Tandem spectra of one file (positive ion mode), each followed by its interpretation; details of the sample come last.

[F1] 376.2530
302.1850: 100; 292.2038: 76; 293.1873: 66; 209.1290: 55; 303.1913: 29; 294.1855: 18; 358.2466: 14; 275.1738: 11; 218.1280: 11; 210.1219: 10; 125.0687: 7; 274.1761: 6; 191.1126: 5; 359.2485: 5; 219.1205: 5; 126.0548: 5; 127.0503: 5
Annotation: Best ion formula, uncertain: C21H34N3O3+. Estimated probability 0.63. Retention 12.9 min.
Ranked candidates for C21H33N3O3 [M+H]+: CC(C)(C)C(=O)Nc1cc(NC(=O)C(C)(C)C)cc(NC(=O)C(C)(C)C)c1 0.43 | CC(C)CC(=O)Nc1cc(NC(=O)C(C)(C)C)cc(NC(=O)C(C)(C)C)c1 0.04 | none of these 0.53
Peaks: m/z 358.2466 C21H32N3O2+ (H2O lost) | m/z 302.1850 C17H24N3O2+ (C4H10O lost) | m/z 294.1855 C20H24NO+ (CH10N2O2 lost) | m/z 275.1738 C16H23N2O2+ | m/z 218.1280 C12H16N3O+ | m/z 210.1219 C10H16N3O2+ | m/z 209.1290 C11H17N2O2+ | m/z 127.0503 C5H7N2O2+ | m/z 126.0548 C6H8NO2+

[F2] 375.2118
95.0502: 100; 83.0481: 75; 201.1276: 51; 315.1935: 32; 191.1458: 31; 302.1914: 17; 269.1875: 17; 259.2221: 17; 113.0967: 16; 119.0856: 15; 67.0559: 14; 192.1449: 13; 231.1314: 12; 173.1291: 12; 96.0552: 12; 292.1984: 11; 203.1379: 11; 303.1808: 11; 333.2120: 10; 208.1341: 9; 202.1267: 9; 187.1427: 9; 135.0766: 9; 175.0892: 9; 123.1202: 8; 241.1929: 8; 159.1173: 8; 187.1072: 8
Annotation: Best ion formula, uncertain: C22H31O5+. Estimated probability 0.80. Retention 13.2 min.
Peaks: m/z 315.1935 C20H27O3+ (C2H4O2 lost) | m/z 269.1875 C19H25O+ | m/z 241.1929 C18H25+ | m/z 201.1276 C14H17O+ | m/z 159.1173 C12H15+ | m/z 119.0856 C9H11+ | m/z 113.0967 C7H13O+ | m/z 95.0502 C6H7O+ | m/z 83.0481 C5H7O+ | m/z 67.0559 C5H7+

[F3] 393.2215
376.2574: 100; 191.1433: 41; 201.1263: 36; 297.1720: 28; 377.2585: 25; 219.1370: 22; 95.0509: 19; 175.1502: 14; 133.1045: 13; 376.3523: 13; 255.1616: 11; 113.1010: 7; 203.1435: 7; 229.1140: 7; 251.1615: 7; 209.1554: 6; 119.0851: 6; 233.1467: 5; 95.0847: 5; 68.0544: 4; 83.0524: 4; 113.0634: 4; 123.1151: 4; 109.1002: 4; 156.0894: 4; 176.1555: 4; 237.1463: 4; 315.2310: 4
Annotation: Likely formula C22H32O6 ([M+H]+, ion C22H33O6+). Some main peaks are unassigned, so the spectrum may be mixed. Retention 13.2 min.

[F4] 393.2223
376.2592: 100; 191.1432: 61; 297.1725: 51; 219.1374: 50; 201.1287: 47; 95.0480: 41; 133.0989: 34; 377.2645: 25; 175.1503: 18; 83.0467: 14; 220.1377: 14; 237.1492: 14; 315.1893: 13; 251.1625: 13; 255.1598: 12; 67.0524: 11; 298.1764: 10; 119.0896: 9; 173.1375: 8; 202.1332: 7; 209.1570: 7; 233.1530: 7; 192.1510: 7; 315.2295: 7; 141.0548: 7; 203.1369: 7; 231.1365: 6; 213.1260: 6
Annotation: Likely formula C22H32O6 ([M+H]+, ion C22H33O6+). Estimated probability 0.81. Retention 13.2 min.
Ranked candidates: Forskolin, C=CC1(C)CC(=O)C2(O)C(C)(O1)C(OC(C)=O)C(O)C1C(C)(C)CCC(O)C12C as [M+H-H2O]+ 0.13 | C=CC1(C)CC(=O)C2(O)C(C)(O1)C(OC(C)=O)C=C1C(C)(C)CCC(O)C12C as [M+H]+ 0.07 | C=CC1(C)CC(=O)C23C(C)(O1)C(OC(C)=O)C2(O)C1C(C)(C)CCC(O)C13C as [M+H]+ 0.06 | none of these 0.74
Peaks: m/z 315.2295 C21H31O2+ (CH2O4 lost) | m/z 297.1725 C16H25O5+ (C6H8O lost) | m/z 255.1598 C14H23O4+ | m/z 251.1625 C15H23O3+ | m/z 237.1492 C14H21O3+ | m/z 233.1530 C15H21O2+ | m/z 231.1365 C15H19O2+ | m/z 219.1374 C14H19O2+ | m/z 213.1260 C15H17O+ | m/z 201.1287 C14H17O+ | m/z 191.1432 C13H19O+ | m/z 141.0548 C7H9O3+ | m/z 95.0480 C6H7O+ | m/z 67.0524 C5H7+

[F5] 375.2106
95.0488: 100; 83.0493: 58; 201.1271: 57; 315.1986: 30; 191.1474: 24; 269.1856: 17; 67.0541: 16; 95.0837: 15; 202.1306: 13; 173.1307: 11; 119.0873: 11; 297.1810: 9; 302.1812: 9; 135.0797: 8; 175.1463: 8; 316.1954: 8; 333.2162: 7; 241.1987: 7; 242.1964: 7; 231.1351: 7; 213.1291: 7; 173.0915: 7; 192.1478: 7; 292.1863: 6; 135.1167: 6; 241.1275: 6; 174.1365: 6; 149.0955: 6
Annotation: Best ion formula, uncertain: C29H27+. Possibly formed in the source. Some main peaks are unassigned, so the spectrum may be mixed. Retention 13.2 min.

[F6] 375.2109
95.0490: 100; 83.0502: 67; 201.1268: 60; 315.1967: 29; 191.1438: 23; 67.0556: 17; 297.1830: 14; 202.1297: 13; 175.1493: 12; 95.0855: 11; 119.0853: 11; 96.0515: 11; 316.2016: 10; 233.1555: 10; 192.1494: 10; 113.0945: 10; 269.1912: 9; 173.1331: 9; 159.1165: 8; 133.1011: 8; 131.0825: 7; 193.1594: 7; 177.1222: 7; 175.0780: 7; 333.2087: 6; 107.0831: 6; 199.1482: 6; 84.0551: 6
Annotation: Best ion formula, uncertain: C29H27+. Possibly formed in the source. Some main peaks are unassigned, so the spectrum may be mixed. Retention 13.3 min.

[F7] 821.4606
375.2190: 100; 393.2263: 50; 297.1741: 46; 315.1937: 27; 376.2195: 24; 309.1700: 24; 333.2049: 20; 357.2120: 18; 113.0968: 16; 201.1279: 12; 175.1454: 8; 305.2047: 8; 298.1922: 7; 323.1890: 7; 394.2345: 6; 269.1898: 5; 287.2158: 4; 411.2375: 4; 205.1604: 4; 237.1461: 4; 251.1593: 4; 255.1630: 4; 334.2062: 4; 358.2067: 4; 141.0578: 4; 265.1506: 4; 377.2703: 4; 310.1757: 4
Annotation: Best ion formula, uncertain: C44H69O14+. Estimated probability 0.84. Retention 13.3 min.
Peaks: m/z 411.2375 C22H35O7+ | m/z 393.2263 C22H33O6+ | m/z 375.2190 C22H31O5+ | m/z 357.2120 C15H33O9+ | m/z 333.2049 C20H29O4+ | m/z 315.1937 C20H27O3+ | m/z 309.1700 C17H25O5+ | m/z 269.1898 C19H25O+ | m/z 237.1461 C14H21O3+ | m/z 205.1604 C14H21O+ | m/z 201.1279 C14H17O+ | m/z 113.0968 C7H13O+

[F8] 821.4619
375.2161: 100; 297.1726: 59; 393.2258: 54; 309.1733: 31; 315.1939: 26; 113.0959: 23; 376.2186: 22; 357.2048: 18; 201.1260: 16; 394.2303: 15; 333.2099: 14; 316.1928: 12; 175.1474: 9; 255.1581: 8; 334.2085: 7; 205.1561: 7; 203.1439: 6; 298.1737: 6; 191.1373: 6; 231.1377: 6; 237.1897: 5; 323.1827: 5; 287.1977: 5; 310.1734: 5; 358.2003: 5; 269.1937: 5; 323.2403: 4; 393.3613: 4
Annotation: Best ion formula, uncertain: C44H69O14+. A better scan would help confirm this. Estimated probability 0.82. Retention 13.3 min.
Peaks: m/z 393.2258 C22H33O6+ | m/z 375.2161 C22H31O5+ | m/z 357.2048 C22H29O4+ | m/z 315.1939 C20H27O3+ | m/z 297.1726 C16H25O5+ | m/z 287.1977 C19H27O2+ | m/z 255.1581 C14H23O4+ | m/z 231.1377 C15H19O2+ | m/z 205.1561 C14H21O+ | m/z 203.1439 C14H19O+ | m/z 201.1260 C14H17O+ | m/z 175.1474 C13H19+ | m/z 113.0959 C7H13O+

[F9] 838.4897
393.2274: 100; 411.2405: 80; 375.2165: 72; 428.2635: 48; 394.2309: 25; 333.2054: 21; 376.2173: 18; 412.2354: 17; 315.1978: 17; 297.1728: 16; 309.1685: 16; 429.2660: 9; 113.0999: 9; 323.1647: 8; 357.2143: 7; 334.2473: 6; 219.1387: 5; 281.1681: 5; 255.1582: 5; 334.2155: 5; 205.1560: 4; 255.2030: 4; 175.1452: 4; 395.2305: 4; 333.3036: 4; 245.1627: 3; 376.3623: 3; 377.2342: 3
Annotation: Best ion formula, uncertain: C44H72NO14+. Another ion of the same compound would help confirm this. Estimated probability 0.79. Retention 13.3 min.
Peaks: m/z 428.2635 C22H38NO7+ | m/z 412.2354 C21H34NO7+ | m/z 393.2274 C22H33O6+ | m/z 375.2165 C22H31O5+ | m/z 334.2155 C23H28NO+ | m/z 333.2054 C20H29O4+ | m/z 323.1647 C21H23O3+ | m/z 309.1685 C17H25O5+ | m/z 255.1582 C14H23O4+ | m/z 219.1387 C14H19O2+ | m/z 205.1560 C14H21O+

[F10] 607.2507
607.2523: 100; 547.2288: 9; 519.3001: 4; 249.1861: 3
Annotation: Best ion formula, uncertain: C32H40NaO10+. Estimated probability 0.79. Retention 19.1 min.
Peaks: m/z 607.2523 precursor | m/z 547.2288 C30H36NaO8+ (C2H4O2 lost) | m/z 249.1861 C16H25O2+

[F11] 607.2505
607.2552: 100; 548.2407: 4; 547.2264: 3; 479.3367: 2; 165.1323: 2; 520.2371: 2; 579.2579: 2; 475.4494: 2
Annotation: Best ion formula, uncertain: C32H40NaO10+. A better scan would help confirm this. Estimated probability 0.70. Retention 19.2 min.
Peaks: m/z 607.2552 precursor | m/z 579.2579 C31H40NaO9+ (CO lost) | m/z 547.2264 C30H36NaO8+ (C2H4O2 lost)

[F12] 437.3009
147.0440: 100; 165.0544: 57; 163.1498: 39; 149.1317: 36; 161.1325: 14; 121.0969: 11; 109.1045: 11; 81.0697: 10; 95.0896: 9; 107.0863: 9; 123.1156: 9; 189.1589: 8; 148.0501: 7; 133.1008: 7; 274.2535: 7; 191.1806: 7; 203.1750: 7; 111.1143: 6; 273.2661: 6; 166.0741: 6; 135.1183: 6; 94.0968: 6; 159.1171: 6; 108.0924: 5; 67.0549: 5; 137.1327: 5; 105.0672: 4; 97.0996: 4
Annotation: Best ion formula, uncertain: C29H41O3+. Estimated probability 0.69. Retention 19.6 min.
Peaks: m/z 191.1806 C14H23+ | m/z 165.0544 C9H9O3+ | m/z 163.1498 C12H19+ | m/z 161.1325 C12H17+ | m/z 159.1171 C12H15+ | m/z 149.1317 C11H17+ | m/z 147.0440 C9H7O2+ | m/z 137.1327 C10H17+ | m/z 135.1183 C10H15+ | m/z 133.1008 C10H13+ | m/z 123.1156 C9H15+ | m/z 107.0863 C8H11+ | m/z 97.0996 C7H13+ | m/z 81.0697 C6H9+ | m/z 67.0549 C5H7+

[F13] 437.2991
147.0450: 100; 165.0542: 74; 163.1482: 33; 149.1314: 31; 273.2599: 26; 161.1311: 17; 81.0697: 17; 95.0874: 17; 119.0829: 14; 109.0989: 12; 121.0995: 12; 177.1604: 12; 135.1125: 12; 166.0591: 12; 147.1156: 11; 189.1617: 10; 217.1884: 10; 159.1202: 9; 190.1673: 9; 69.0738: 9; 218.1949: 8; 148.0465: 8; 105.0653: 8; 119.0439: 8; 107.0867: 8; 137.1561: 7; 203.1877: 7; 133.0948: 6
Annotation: Best ion formula, uncertain: C29H41O3+. Estimated probability 0.69. Retention 19.6 min.
Peaks: m/z 273.2599 C20H33+ | m/z 189.1617 C14H21+ | m/z 165.0542 C9H9O3+ | m/z 163.1482 C12H19+ | m/z 161.1311 C12H17+ | m/z 149.1314 C11H17+ | m/z 147.1156 C11H15+ | m/z 147.0450 C9H7O2+ | m/z 121.0995 C9H13+ | m/z 107.0867 C8H11+ | m/z 81.0697 C6H9+

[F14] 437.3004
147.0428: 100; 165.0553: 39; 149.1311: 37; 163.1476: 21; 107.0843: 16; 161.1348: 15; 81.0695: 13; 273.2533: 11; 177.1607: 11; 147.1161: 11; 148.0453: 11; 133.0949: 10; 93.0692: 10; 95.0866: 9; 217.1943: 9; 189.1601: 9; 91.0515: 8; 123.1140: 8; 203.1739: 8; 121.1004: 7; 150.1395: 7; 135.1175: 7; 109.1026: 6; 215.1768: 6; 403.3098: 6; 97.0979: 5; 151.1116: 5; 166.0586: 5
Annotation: Best ion formula, uncertain: C29H41O3+. Estimated probability 0.69. Retention 19.6 min.
Peaks: m/z 217.1943 C16H25+ | m/z 215.1768 C16H23+ | m/z 165.0553 C9H9O3+ | m/z 163.1476 C12H19+ | m/z 151.1116 C10H15O+ | m/z 149.1311 C11H17+ | m/z 147.1161 C11H15+ | m/z 147.0428 C9H7O2+ | m/z 135.1175 C10H15+ | m/z 121.1004 C9H13+ | m/z 109.1026 C8H13+ | m/z 107.0843 C8H11+ | m/z 95.0866 C7H11+ | m/z 93.0692 C7H9+ | m/z 81.0695 C6H9+

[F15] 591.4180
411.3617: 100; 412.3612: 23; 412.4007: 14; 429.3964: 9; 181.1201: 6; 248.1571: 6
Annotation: Likely formula C35H58O7 ([M+H]+, ion C35H59O7+). A better scan would help confirm this. Estimated probability 0.88. Retention 20.3 min.
Ranked candidates for C35H58O7 [M+H]+: CCC(CCC(C)C1CCC2C3C(=O)C=C4CC(OC5OC(CO)C(O)C(O)C5O)CCC4(C)C3CCC12C)C(C)C 0.43 | none of these 0.57
Peaks: m/z 429.3964 C26H53O4+ | m/z 411.3617 C29H47O+ | m/z 181.1201 C11H17O2+

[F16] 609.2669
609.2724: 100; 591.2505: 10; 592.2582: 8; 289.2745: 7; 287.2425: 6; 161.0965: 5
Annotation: Best ion formula, uncertain: C32H42NaO10+. A better scan would help confirm this. Estimated probability 0.76. Retention 20.6 min.
Peaks: m/z 609.2724 precursor | m/z 591.2505 C32H40NaO9+ (H2O lost) | m/z 161.0965 C11H13O+

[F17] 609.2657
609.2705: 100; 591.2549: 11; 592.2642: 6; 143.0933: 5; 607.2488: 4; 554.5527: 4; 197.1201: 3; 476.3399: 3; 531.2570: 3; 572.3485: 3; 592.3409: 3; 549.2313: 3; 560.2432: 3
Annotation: Best ion formula, uncertain: C32H42NaO10+. A better scan would help confirm this. Retention 20.6 min.

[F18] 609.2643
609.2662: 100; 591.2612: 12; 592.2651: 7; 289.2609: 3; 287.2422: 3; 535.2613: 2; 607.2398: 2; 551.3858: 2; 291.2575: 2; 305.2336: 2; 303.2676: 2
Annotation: Best ion formula, uncertain: C32H42NaO10+. A better scan would help confirm this. Estimated probability 0.75. Retention 20.6 min.
Peaks: m/z 609.2662 precursor | m/z 591.2612 C32H40NaO9+ (H2O lost) | m/z 535.2613 C30H40NaO7+ (C2H2O3 lost) | m/z 305.2336 C16H33O5+

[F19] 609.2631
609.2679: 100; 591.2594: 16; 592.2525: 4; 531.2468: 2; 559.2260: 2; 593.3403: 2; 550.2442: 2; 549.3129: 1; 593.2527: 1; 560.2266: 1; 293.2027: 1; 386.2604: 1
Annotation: Best ion formula, uncertain: C32H42NaO10+. A better scan would help confirm this. Estimated probability 0.75. Retention 20.7 min.
Peaks: m/z 609.2679 precursor | m/z 591.2594 C32H40NaO9+ (H2O lost)

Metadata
Source: Eremophila conferta
Acquired on: micrOTOF-Q II
Preparation in this study: Leaf material extracted (weight normalised), 50% acetonitrile extract, LC-MS/MS on micrOTOF-Q II, used for feature-based molecular networking.
Phylogenetic clade: h10
Setting: eremean
Material: leaf extract
Project: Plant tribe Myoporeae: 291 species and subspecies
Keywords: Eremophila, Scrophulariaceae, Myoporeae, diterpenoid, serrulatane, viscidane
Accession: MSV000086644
